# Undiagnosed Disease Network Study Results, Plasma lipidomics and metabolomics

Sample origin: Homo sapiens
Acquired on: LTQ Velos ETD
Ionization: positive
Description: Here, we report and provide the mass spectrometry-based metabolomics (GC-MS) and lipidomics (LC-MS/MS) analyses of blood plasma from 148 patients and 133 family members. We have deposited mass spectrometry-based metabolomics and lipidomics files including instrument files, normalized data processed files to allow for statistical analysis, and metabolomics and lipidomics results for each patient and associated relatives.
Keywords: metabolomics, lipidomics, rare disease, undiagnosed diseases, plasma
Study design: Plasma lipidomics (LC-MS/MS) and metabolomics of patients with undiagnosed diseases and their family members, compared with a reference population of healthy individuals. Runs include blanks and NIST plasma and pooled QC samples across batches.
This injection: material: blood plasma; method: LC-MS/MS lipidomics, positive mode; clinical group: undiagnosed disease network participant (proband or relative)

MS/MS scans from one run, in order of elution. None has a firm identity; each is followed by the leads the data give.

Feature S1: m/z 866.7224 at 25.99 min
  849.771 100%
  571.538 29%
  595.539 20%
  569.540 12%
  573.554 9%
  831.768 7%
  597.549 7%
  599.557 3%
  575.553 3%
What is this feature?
The ion is C55H96NO6+. This scan alone may not settle the call. Some main peaks are unassigned, so the spectrum may be mixed.

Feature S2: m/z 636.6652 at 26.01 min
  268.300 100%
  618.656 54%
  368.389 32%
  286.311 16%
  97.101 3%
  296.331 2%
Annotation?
Tentatively N-[(2S,3R)-3-hydroxyoctadecan-2-yl]tetracosanamide, CCCCCCCCCCCCCCCCCCCCCCCC(=O)NC(C)C(O)CCCCCCCCCCCCCCC or a related isomer (C42H85NO2, [M+H]+).
Chance of each structure for C42H85NO2 [M+H]+: N-[(2S,3R)-3-hydroxyoctadecan-2-yl]tetracosanamide, CCCCCCCCCCCCCCCCCCCCCCCC(=O)NC(C)C(O)CCCCCCCCCCCCCCC, p=0.53; N-(1-hydroxyoctadecan-2-yl)tetracosanamide, CCCCCCCCCCCCCCCCCCCCCCCC(=O)NC(CO)CCCCCCCCCCCCCCCC, p=0.05; other, p=0.42
Assigned peaks: m/z 268.300 C18H38N+; m/z 286.311 C18H40NO+; m/z 368.389 C24H50NO+; m/z 618.656 C42H84NO+ loss of H2O

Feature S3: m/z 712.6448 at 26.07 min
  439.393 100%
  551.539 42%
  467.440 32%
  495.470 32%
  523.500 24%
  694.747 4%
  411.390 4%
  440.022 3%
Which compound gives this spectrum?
The ion is C43H86NO6+. This scan alone may not settle the call. Some main peaks are unassigned, so the spectrum may be mixed.

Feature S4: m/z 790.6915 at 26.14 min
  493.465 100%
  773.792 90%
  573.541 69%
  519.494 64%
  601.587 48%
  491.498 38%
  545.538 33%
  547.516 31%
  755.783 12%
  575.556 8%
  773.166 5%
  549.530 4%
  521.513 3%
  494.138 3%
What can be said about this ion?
The ion is C49H92NO6+. This scan alone may not settle the call.

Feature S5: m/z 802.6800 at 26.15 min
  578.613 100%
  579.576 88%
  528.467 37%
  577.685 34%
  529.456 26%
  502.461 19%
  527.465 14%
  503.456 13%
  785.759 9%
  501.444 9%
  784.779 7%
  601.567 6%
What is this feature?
Best ion formula, uncertain: C50H90NO6+. The selected precursor is its M+2 isotope peak.

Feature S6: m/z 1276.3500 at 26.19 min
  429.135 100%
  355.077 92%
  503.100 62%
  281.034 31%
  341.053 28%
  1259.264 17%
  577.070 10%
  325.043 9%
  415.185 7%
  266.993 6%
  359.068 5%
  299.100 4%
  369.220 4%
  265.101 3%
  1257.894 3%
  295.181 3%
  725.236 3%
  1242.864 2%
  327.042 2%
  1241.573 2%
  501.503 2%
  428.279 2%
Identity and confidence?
Reads as siloxane background ion. This scan alone may not settle the call.

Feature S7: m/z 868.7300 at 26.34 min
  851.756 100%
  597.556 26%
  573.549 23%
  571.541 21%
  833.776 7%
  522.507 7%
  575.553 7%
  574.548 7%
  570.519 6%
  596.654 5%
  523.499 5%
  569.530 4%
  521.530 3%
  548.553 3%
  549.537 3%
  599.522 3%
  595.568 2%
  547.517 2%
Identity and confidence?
Best ion formula, uncertain: C55H96NO6+. The selected precursor is its M+2 isotope peak.

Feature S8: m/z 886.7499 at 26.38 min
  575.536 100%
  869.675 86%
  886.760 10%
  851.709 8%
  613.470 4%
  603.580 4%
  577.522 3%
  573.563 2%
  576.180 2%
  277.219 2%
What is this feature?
Best ion formula, uncertain: C55H100NO7+. This scan alone may not settle the call.

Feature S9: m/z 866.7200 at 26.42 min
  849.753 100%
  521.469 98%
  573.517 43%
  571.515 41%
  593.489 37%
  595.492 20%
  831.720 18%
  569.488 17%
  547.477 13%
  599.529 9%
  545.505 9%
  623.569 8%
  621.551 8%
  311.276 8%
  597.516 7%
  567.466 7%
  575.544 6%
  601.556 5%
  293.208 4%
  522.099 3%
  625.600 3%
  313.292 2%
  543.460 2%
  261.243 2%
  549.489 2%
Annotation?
The ion is C55H96NO6+. This scan alone may not settle the call.

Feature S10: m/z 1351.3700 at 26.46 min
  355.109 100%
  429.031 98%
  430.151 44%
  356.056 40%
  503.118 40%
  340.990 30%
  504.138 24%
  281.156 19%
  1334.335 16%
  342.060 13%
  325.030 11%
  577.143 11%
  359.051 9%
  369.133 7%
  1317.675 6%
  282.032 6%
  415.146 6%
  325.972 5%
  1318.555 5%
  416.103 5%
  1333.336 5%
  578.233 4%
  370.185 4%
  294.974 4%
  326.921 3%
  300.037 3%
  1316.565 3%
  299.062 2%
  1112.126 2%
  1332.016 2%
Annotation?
Reads as siloxane background ion. This scan alone may not settle the call.

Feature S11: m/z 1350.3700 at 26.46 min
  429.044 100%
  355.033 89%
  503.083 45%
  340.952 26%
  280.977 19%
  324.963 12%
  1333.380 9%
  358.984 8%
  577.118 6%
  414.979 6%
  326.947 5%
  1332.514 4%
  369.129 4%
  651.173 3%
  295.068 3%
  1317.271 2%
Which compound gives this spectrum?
Reads as siloxane background ion. This scan alone may not settle the call.

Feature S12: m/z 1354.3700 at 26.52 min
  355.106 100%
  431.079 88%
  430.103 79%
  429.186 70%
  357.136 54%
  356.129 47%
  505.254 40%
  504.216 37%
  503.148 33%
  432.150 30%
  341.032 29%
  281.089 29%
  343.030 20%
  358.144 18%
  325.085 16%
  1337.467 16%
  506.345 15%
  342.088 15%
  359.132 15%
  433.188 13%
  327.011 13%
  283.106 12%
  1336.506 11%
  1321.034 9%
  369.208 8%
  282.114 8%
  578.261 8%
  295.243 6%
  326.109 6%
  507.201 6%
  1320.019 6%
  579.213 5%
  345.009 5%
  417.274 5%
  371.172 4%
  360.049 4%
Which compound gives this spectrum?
Reads as siloxane background ion. This scan alone may not settle the call.

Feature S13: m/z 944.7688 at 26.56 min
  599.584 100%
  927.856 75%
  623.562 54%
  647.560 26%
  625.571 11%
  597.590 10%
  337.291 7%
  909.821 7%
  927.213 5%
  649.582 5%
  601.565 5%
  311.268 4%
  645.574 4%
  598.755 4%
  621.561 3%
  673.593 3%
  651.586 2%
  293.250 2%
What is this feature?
Best ion formula, uncertain: C61H102NO6+. Class: Glycerolipids.
Assigned peaks: m/z 623.562 C39H75O5+; m/z 625.571 C46H73+; m/z 647.560 C41H75O5+

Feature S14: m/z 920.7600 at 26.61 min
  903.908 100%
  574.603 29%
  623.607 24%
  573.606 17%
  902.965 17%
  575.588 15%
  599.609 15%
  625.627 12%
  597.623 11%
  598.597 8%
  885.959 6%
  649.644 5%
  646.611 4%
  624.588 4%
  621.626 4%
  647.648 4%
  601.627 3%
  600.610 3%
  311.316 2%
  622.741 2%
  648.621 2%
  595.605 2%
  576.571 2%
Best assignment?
Best ion formula, uncertain: C59H100NO6+. The selected precursor is its M+2 isotope peak.

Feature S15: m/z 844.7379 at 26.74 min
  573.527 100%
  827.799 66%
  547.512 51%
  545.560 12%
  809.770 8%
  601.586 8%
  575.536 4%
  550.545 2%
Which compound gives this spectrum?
Best ion formula, uncertain: C53H98NO6+.

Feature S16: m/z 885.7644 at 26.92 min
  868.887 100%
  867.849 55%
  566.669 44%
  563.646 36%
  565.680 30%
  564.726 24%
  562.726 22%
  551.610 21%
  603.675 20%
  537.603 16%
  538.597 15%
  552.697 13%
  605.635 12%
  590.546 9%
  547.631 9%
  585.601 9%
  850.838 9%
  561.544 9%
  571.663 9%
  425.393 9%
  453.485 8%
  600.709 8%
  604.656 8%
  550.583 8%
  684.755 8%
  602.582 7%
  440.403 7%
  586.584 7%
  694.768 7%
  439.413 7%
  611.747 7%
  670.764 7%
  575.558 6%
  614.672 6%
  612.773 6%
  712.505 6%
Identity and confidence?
Best ion formula, uncertain: C55H101N2O6+. Another ion of the same compound would help confirm this.
